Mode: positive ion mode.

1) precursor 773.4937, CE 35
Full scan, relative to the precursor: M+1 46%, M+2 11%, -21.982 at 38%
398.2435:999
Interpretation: [2M+Na]+ of C21H33N3O3; best candidate, uncertain: CC(C)(C)C(=O)Nc1cc(NC(=O)C(C)(C)C)cc(NC(=O)C(C)(C)C)c1. Class: Benzene and substituted derivatives. Another ion of the same compound would help confirm this. (p = 0.60). Retention 567 s.
Peak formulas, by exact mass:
  398.2435 C21H33N3NaO3+

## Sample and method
Source: Vibrio cholerae
Acquired on: Thermo Fusion Orbitrap
Study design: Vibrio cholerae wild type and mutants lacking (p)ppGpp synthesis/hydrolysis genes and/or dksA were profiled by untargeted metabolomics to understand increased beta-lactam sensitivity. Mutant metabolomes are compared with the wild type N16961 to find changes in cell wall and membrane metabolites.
Method: rp pos
Strain: N16961 background
Material: bacterial cells
This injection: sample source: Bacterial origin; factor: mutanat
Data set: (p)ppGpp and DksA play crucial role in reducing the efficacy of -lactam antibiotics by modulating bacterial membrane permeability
